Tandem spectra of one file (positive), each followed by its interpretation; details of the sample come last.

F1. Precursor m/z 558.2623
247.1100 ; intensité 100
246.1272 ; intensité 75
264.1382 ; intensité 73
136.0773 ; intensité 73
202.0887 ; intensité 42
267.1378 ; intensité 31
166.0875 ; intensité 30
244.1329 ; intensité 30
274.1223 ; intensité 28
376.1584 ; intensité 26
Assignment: Small ions: 136.0773 C8H10NO+. It comes off at 3.3 min.

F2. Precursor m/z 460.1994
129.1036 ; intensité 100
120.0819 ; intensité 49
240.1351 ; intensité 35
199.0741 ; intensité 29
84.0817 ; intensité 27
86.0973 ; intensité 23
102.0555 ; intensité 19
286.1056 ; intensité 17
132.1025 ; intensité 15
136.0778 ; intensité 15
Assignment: Small ions: 129.1036 C6H13N2O+, 120.0819 C8H10N+, 102.0555 C4H8NO2+, 86.0973 C5H12N+, 84.0817 C5H10N+. It comes off at 3.4 min.

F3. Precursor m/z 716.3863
496.2426 ; intensité 100
298.1780 ; intensité 95
500.3101 ; intensité 86
280.1673 ; intensité 86 <C14H22N3O3+>
383.1591 ; intensité 72
627.3377 ; intensité 67 <C28H47N6O10+ (C3H7NO2 lost)>
514.2546 ; intensité 64 <C22H36N5O9+>
185.0933 ; intensité 60 <C8H13N2O3+>
167.0825 ; intensité 54 <C8H11N2O2+>
365.1476 ; intensité 54
Assignment: Likely formula C31H53N7O12 ([M+H]+, ion C31H54N7O12+). It comes off at 3.4 min.

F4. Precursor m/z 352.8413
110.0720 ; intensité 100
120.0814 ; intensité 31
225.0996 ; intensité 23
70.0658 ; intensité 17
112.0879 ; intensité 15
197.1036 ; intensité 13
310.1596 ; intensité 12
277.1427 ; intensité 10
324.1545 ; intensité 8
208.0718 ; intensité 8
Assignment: Small ions: 120.0814 C8H10N+, 70.0658 C4H8N+. It comes off at 3.4 min.

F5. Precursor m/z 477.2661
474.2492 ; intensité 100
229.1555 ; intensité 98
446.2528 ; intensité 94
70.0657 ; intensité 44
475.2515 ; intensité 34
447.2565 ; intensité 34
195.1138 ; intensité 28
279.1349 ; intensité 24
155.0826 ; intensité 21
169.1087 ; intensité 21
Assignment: Small ions: 70.0657 C4H8N+. It comes off at 3.4 min.

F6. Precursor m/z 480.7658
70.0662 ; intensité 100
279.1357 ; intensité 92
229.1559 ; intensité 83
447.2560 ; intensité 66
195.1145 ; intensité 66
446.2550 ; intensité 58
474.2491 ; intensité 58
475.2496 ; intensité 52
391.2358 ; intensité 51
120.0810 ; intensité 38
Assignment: Small ions: 120.0810 C8H10N+, 70.0662 C4H8N+. It comes off at 3.4 min.

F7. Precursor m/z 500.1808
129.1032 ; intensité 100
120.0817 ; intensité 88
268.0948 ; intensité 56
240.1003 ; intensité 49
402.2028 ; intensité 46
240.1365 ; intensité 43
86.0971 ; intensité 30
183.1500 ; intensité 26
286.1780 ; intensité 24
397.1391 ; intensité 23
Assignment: Mass differences fit H3PO4 to 402.2028. Small ions: 120.0817 C8H10N+, 86.0971 C5H12N+. It comes off at 3.4 min.

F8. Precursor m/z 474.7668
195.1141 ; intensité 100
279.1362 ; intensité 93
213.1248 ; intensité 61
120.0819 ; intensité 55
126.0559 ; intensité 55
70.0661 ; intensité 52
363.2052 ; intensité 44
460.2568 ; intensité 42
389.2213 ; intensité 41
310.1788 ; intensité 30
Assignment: Small ions: 120.0819 C8H10N+, 70.0661 C4H8N+. It comes off at 3.5 min.

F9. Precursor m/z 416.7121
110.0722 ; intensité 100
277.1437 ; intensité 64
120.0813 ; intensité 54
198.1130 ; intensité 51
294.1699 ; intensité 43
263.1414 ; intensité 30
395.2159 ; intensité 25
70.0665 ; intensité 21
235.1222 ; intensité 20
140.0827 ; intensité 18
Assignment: Small ions: 120.0813 C8H10N+, 70.0665 C4H8N+. It comes off at 3.5 min.

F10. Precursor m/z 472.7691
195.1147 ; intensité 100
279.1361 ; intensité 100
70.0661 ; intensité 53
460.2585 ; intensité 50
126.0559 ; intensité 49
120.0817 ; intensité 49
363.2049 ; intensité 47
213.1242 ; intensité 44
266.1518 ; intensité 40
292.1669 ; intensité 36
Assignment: Small ions: 120.0817 C8H10N+, 70.0661 C4H8N+. It comes off at 3.5 min.

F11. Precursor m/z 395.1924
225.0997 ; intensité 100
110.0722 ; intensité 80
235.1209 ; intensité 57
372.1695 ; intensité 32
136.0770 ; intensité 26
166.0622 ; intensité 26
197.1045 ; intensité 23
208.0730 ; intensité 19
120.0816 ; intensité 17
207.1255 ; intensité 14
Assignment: Small ions: 136.0770 C8H10NO+, 120.0816 C8H10N+. It comes off at 3.5 min.

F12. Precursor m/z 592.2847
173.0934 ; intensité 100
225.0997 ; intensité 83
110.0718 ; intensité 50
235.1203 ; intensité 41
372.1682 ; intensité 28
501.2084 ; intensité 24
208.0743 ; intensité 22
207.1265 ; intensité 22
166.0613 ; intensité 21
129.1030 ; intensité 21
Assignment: No annotation. It comes off at 3.5 min.

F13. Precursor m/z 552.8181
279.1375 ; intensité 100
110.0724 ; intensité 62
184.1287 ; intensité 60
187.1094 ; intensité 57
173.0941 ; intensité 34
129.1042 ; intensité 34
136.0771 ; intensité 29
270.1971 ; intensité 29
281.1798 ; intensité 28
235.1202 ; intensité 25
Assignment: Small ions: 136.0771 C8H10NO+. It comes off at 3.5 min.

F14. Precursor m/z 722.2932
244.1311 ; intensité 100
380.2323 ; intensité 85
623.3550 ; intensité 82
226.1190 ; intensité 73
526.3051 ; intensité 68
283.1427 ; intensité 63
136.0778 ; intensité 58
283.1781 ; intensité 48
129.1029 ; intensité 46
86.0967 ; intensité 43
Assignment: Small ions: 86.0967 C5H12N+. It comes off at 3.5 min.

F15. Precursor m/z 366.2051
173.1301 ; intensité 100 <C8H17N2O2+ (C10H11NO3 lost)>
86.0976 ; intensité 31 <C5H12N+>
120.0820 ; intensité 20 <C8H10N+>
128.1078 ; intensité 10 <C7H14NO+>
166.0875 ; intensité 9 <C9H12NO2+>
174.1331 ; intensité 8
87.0564 ; intensité 4 <C3H7N2O+>
110.0720 ; intensité 4
201.1244 ; intensité 2
Assignment: [M+H]+ of C18H27N3O5; a weak lead is Ser-Leu-Phe, CC(C)CC(NC(=O)C(N)CO)C(=O)NC(Cc1ccccc1)C(=O)O or something close to it. It comes off at 3.5 min.
Possible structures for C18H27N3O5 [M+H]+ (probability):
Ser-Leu-Phe, CC(C)CC(NC(=O)C(N)CO)C(=O)NC(Cc1ccccc1)C(=O)O, p=0.26
Ser-Ile-Phe, CCC(C)C(NC(=O)C(N)CO)C(=O)NC(Cc1ccccc1)C(=O)O, p=0.07
something else, p=0.67

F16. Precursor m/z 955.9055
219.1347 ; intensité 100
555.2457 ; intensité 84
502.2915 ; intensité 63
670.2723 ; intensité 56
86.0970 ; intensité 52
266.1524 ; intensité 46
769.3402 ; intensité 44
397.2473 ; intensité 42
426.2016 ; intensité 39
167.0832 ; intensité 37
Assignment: Small ions: 86.0970 C5H12N+. It comes off at 3.5 min.

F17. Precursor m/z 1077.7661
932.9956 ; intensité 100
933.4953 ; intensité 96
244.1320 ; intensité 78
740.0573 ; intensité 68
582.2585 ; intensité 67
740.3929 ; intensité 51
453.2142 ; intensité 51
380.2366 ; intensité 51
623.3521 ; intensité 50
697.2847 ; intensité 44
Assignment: No annotation. It comes off at 3.6 min.

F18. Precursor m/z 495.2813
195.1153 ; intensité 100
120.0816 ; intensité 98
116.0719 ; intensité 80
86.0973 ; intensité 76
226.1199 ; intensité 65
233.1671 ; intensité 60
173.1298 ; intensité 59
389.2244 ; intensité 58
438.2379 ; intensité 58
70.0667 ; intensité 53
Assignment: Small ions: 120.0816 C8H10N+, 116.0719 C5H10NO2+, 86.0973 C5H12N+. It comes off at 3.6 min.

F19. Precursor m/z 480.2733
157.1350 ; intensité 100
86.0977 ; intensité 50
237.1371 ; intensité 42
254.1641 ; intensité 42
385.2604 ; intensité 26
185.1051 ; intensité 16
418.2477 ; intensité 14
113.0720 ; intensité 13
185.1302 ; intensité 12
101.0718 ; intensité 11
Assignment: Small ions: 157.1350 C8H17N2O+, 113.0720 C5H9N2O+, 101.0718 C4H9N2O+, 86.0977 C5H12N+. It comes off at 3.6 min.

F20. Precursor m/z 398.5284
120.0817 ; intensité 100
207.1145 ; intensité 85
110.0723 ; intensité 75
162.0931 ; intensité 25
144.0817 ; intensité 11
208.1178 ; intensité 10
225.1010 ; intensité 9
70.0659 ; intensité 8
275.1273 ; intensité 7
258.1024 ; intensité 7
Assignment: Small ions: 144.0817 C10H10N+, 120.0817 C8H10N+, 70.0659 C4H8N+. It comes off at 3.6 min.

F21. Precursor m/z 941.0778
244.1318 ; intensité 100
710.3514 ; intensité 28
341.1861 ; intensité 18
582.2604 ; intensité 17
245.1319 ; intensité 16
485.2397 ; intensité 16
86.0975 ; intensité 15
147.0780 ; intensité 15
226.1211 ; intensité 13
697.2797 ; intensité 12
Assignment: Small ions: 86.0975 C5H12N+. It comes off at 3.6 min.

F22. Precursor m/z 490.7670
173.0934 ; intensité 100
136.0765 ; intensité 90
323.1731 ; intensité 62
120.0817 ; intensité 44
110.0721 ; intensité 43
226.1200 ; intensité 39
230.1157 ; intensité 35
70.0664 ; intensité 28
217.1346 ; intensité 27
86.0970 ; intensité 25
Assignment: Small ions: 120.0817 C8H10N+, 86.0970 C5H12N+, 70.0664 C4H8N+. It comes off at 3.7 min.

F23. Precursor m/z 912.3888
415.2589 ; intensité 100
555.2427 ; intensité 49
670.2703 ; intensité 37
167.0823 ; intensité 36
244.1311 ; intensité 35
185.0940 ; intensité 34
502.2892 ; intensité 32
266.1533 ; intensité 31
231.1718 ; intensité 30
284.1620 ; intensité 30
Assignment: Unknown. It comes off at 3.7 min.

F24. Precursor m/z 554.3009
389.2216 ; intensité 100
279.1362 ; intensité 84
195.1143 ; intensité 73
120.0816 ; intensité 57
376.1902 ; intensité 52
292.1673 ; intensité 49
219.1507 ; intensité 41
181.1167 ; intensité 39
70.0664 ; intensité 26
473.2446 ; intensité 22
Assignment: Small ions: 120.0816 C8H10N+, 70.0664 C4H8N+. It comes off at 3.7 min.

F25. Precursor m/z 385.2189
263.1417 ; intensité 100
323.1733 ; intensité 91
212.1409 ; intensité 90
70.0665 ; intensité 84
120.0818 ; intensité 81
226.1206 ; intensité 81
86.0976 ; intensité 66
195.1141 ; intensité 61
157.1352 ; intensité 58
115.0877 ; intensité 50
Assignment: Small ions: 157.1352 C8H17N2O+, 120.0818 C8H10N+, 115.0877 C5H11N2O+, 86.0976 C5H12N+, 70.0665 C4H8N+. It comes off at 3.7 min.

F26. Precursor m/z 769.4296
585.3072 ; intensité 100
323.1744 ; intensité 35
586.3098 ; intensité 34
263.1409 ; intensité 11 <C14H19N2O3+>
226.1205 ; intensité 10 <C10H16N3O3+>
769.4288 ; intensité 9 <precursor>
507.2956 ; intensité 8
324.1773 ; intensité 6
587.3128 ; intensité 6
488.2547 ; intensité 5
Assignment: Likely formula C38H56N8O9 ([M+H]+, ion C38H57N8O9+). It comes off at 3.7 min.
Possible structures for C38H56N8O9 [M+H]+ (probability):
CCC(C)C(N)C(=O)NC(C)C(=O)N1CCCC1C(=O)N1CCCC1C(=O)NC(CCC(N)=O)C(=O)N1CCCC1C(=O)NC(Cc1ccccc1)C(=O)O (in silico), p=0.14
something else, p=0.86

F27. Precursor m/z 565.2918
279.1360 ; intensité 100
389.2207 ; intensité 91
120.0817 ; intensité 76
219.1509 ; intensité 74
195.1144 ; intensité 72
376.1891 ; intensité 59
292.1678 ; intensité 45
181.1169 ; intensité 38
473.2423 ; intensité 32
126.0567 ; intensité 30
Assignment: Small ions: 126.0567 C6H8NO2+, 120.0817 C8H10N+. It comes off at 3.7 min.

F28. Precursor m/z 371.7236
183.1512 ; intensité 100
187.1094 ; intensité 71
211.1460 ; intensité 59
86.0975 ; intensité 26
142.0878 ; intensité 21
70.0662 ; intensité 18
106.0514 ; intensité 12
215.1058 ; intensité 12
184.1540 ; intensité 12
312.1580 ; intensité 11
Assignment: Small ions: 142.0878 C7H12NO2+, 86.0975 C5H12N+, 70.0662 C4H8N+. It comes off at 3.8 min.

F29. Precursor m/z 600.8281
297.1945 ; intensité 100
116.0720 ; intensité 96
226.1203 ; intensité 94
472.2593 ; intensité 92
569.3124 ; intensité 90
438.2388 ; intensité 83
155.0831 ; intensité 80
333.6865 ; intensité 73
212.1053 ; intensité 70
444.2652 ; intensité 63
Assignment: Small ions: 116.0720 C5H10NO2+. It comes off at 3.8 min.

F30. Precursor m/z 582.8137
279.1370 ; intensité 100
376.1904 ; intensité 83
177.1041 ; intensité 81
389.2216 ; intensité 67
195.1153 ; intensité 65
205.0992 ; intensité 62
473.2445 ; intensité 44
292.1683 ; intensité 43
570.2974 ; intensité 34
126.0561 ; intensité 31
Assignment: Small ions: 126.0561 C6H8NO2+. It comes off at 3.9 min.

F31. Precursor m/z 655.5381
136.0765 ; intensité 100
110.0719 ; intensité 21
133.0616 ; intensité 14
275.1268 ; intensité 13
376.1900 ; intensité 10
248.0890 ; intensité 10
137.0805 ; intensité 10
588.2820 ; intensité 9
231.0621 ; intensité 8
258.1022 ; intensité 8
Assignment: Unknown. It comes off at 3.9 min.

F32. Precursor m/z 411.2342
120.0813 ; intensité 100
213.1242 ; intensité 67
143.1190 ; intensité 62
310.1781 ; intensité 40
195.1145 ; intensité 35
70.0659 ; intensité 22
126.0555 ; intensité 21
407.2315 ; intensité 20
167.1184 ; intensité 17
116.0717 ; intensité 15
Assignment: Small ions: 143.1190 C7H15N2O+, 120.0813 C8H10N+, 116.0717 C5H10NO2+, 70.0659 C4H8N+. It comes off at 3.9 min.

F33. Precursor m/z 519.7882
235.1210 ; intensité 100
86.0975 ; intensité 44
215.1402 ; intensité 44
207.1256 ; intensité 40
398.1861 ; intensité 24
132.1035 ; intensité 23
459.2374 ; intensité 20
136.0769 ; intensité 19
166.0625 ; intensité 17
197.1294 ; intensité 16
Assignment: Small ions: 136.0769 C8H10NO+, 132.1035 C6H14NO2+, 86.0975 C5H12N+. It comes off at 3.9 min.

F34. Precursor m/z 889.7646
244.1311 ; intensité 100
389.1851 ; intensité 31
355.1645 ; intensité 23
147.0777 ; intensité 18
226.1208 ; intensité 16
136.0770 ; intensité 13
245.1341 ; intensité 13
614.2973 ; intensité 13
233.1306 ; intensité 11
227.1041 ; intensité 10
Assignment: Small ions: 136.0770 C8H10NO+. It comes off at 4.0 min.

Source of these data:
Source: Homo sapiens
Instrument: maXis
Preparation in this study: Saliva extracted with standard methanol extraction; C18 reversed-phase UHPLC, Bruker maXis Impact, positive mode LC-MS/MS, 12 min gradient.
Time: time point 9
Extract: methanol
Material: saliva
Dataset: SEED - Saliva Metabolomics
Tags: SEED, Saliva
